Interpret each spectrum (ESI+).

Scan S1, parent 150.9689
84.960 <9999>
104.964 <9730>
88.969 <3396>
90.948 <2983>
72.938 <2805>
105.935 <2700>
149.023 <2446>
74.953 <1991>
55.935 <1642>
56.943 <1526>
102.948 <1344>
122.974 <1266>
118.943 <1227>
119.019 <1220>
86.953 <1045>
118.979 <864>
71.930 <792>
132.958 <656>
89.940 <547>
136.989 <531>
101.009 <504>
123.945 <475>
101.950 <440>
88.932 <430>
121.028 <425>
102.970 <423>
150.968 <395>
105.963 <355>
Likely inorganic or metal-containing ion. Observed at 1191 s.

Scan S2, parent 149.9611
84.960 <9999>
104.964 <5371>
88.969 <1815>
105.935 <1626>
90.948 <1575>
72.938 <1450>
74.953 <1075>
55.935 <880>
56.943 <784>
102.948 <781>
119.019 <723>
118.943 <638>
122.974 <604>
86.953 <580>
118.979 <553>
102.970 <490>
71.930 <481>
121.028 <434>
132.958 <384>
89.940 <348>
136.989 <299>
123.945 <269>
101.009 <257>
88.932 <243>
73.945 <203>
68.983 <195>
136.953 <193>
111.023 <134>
Likely inorganic or metal-containing ion. Observed at 1191 s.

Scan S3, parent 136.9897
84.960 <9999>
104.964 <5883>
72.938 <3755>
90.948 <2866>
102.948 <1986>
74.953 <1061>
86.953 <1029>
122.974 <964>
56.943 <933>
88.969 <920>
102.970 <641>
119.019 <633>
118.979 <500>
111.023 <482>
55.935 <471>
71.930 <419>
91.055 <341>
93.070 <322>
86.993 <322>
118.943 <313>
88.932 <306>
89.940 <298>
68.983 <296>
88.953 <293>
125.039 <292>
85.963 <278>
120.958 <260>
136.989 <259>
Likely inorganic or metal-containing ion. Observed at 1191 s.

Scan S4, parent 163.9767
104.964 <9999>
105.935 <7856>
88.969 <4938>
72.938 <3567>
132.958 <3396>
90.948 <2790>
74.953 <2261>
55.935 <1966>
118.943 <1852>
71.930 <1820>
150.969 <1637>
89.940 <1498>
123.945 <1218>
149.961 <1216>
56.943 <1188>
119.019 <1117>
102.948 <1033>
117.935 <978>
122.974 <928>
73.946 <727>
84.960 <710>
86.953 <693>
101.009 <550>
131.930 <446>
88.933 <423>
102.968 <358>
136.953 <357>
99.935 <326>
Likely inorganic or metal-containing ion. Observed at 1192 s.

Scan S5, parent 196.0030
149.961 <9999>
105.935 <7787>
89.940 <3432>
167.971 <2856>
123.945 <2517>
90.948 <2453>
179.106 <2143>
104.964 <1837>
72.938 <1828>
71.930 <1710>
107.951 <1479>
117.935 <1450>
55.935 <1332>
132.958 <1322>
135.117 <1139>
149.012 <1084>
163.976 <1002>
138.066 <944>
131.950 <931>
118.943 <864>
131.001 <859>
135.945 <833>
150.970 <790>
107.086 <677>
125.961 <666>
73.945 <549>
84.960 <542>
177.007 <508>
Likely inorganic or metal-containing ion. Observed at 1192 s.

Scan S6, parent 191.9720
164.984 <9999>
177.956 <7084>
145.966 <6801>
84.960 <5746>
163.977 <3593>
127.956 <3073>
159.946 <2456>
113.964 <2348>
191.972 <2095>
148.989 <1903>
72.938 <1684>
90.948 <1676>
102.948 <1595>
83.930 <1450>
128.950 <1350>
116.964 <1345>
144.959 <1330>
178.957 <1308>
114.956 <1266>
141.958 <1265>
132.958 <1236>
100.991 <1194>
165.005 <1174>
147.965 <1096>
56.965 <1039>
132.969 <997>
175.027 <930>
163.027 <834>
Likely inorganic or metal-containing ion. Observed at 1192 s.

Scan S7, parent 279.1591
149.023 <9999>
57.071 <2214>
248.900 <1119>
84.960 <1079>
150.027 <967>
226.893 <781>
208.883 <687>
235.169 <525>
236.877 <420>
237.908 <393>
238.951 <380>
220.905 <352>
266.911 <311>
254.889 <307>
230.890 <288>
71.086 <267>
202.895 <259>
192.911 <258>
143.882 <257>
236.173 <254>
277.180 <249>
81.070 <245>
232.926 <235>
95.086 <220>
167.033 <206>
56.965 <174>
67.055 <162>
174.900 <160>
Ion C16H23O4+, likely [M+H]+ of C16H22O4; structure open. Likely class: Benzene and substituted derivatives. Observed at 1193 s.
Peak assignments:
  m/z 235.169 C15H23O2+ loss of CO2
  m/z 149.023 C8H5O3+
  m/z 57.071 C4H9+
Candidates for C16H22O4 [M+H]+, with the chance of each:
  Octyl hydrogen phthalate, CCCCCCCCOC(=O)c1ccccc1C(=O)O 10%
  Diisobutyl phthalate, CC(C)COC(=O)c1ccccc1C(=O)OCC(C)C 6%
  Dibutyl phthalate, CCCCOC(=O)c1ccccc1C(=O)OCCCC 4%
  not listed 80%

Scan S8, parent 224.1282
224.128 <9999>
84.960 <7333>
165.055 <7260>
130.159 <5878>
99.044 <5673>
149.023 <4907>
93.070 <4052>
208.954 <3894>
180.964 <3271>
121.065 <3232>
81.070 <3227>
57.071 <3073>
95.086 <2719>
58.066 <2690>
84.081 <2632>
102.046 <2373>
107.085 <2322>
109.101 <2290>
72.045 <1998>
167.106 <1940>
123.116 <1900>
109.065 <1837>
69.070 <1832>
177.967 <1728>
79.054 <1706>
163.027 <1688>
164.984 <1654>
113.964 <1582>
Tentative composition C12H18NO3+. Observed at 1193 s.
Peak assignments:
  m/z 224.128 C12H18NO3+ (precursor)
  m/z 165.055 C9H9O3+ loss of C3H9N
  m/z 123.116 C9H15+
  m/z 121.065 C8H9O+
  m/z 109.101 C8H13+
  m/z 109.065 C7H9O+
  m/z 107.085 C8H11+
  m/z 102.046 C8H6+•
  m/z 99.044 C5H7O2+
  m/z 95.086 C7H11+
  m/z 93.070 C7H9+
  m/z 84.081 C5H10N+
  m/z 81.070 C6H9+
  m/z 79.054 C6H7+
  m/z 72.045 C3H6NO+
  m/z 69.070 C5H9+
  m/z 58.066 C3H8N+
  m/z 57.071 C4H9+

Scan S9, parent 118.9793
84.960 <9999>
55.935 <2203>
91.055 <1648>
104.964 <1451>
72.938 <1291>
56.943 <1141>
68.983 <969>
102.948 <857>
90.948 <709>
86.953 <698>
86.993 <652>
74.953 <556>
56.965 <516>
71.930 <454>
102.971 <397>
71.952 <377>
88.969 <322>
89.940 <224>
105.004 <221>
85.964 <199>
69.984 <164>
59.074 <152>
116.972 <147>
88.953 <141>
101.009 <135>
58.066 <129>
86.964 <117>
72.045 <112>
Likely inorganic or metal-containing ion. Observed at 1194 s.

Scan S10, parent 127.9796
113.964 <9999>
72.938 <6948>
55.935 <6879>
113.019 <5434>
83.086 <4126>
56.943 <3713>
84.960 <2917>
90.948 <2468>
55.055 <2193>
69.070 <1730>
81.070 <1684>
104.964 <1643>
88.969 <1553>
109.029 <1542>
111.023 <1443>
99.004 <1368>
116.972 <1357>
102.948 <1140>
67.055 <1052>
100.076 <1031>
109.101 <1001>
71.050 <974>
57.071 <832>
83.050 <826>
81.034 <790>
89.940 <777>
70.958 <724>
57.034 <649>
Likely iron adduct ion: FeC3H6NO+. Observed at 1194 s.

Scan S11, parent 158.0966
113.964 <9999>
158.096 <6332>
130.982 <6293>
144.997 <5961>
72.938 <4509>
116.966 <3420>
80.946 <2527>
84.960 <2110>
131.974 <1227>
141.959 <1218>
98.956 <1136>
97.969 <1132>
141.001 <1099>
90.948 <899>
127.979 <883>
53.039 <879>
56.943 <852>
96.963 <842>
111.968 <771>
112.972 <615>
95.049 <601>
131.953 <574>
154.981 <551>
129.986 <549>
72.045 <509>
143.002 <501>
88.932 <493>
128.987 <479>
Likely inorganic or metal-containing ion. Observed at 1196 s.

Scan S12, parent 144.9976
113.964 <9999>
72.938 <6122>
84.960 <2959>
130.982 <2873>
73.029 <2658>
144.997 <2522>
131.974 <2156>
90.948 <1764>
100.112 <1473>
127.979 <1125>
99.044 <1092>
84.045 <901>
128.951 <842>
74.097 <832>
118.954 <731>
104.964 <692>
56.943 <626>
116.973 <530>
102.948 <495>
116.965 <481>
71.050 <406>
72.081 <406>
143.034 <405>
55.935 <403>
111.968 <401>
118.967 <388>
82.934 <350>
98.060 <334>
Likely inorganic or metal-containing ion. Observed at 1196 s.

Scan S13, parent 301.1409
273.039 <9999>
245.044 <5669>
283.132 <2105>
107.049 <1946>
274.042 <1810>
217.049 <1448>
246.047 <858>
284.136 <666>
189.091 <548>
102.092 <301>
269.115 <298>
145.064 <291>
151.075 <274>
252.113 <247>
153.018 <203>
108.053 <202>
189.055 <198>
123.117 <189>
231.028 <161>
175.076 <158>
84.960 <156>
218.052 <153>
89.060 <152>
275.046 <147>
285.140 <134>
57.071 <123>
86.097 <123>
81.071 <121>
Composition C16H22NaO4+; not identified further. This ion alone may not settle the call. Observed at 1197 s.

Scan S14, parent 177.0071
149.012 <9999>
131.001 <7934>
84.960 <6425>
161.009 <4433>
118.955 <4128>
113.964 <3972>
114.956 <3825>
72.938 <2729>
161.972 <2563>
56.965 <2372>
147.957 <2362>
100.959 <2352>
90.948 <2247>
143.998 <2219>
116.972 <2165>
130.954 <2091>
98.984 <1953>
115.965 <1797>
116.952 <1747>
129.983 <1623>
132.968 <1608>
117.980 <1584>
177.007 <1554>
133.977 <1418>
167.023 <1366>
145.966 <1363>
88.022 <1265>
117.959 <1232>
Likely inorganic or metal-containing ion. Observed at 1197 s.

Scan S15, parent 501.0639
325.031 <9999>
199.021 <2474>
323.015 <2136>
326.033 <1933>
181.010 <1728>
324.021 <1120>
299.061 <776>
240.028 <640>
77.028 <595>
Composition C21H18NaO13+; not identified further. Observed at 1198 s.

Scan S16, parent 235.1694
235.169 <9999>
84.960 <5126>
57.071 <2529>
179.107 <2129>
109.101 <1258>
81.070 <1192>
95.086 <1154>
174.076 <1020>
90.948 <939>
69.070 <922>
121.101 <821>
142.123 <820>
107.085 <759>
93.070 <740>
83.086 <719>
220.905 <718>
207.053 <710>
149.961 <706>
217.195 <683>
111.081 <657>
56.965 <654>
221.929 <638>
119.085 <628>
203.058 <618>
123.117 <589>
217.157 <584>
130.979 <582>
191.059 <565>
Composition C15H23O2+; not identified further. Observed at 1199 s.

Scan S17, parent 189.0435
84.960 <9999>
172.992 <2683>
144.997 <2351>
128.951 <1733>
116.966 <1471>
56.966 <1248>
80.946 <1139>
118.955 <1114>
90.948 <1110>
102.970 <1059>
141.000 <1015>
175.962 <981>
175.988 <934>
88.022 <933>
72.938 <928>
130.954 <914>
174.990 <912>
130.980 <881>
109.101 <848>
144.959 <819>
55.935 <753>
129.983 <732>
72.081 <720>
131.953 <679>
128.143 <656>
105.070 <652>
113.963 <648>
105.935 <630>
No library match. No confident formula. Low-mass fragments fit 72.081 C4H10N+. Observed at 1201 s.

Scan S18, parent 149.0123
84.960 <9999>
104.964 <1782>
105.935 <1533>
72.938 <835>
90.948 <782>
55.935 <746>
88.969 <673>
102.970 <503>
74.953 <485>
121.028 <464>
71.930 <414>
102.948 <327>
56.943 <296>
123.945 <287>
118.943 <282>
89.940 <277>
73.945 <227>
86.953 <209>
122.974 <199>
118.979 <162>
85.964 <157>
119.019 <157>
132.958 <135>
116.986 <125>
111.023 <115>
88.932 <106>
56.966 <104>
Likely inorganic or metal-containing ion. Observed at 1201 s.

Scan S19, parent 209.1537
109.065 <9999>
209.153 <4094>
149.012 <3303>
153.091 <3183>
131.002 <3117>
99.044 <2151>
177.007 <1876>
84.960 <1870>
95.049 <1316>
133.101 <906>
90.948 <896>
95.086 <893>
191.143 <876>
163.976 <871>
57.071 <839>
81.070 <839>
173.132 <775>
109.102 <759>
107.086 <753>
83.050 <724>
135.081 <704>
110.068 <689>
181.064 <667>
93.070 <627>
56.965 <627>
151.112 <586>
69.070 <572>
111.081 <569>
Ion C13H21O2+, likely [M+H]+ of C13H20O2; structure open. Observed at 1205 s.
Peak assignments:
  m/z 209.153 C13H21O2+ (precursor)
  m/z 191.143 C13H19O+ loss of H2O
  m/z 173.132 C13H17+ loss of 2 H2O
  m/z 153.091 C9H13O2+ loss of C4H8
  m/z 151.112 C10H15O+ loss of C3H6O
  m/z 135.081 C9H11O+ loss of C4H10O
  m/z 133.101 C10H13+ loss of C3H8O2
  m/z 111.081 C7H11O+ loss of C6H10O
  m/z 109.102 C8H13+
  m/z 109.065 C7H9O+
  m/z 107.086 C8H11+
  m/z 99.044 C5H7O2+
  m/z 95.086 C7H11+
  m/z 95.049 C6H7O+
  m/z 93.070 C7H9+
  m/z 83.050 C5H7O+
  m/z 81.070 C6H9+
  m/z 69.070 C5H9+
  m/z 57.071 C4H9+

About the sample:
Sample origin: Nelumbo nucifera
Acquired on: Q Exactive
Study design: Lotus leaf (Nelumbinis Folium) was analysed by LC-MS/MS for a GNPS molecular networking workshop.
Method: Q Exactive
Material: leaf
Data set: Workshop molecular network
Keywords: Lotus leaf (Nelumbinis Folium), GNPS
